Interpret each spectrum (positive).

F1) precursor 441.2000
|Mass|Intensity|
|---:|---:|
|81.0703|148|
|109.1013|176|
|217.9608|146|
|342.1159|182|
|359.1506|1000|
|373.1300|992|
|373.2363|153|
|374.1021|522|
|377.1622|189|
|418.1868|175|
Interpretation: Fragments with one fitting formula: 109.1013 C8H13+, 81.0703 C6H9+. It comes off at 453 s.

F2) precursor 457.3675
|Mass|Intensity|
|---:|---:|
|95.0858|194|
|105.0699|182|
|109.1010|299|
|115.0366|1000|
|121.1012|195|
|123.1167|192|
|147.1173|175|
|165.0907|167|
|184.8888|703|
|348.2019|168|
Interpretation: Ion formula C30H49O3+; adduct and structure open. This scan alone may not settle the call. It comes off at 453 s.

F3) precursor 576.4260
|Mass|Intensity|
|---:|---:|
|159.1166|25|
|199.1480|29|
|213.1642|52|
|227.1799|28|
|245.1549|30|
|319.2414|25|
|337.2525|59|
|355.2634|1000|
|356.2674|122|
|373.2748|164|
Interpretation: Best ion formula, uncertain: C34H58NO6+. It comes off at 453 s.
Peaks:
- 373.2748: C24H37O3+
- 355.2634: C24H35O2+
- 213.1642: C16H21+

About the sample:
Sample origin: Rattus norvegicus
Acquired on: Q Exactive
Preparation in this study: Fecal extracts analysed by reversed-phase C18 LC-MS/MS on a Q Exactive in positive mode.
Setting: chronic disruption of rhythms
Treatment: prebiotic diet
Material: feces
Study: ONR Primary - Rat - fecal
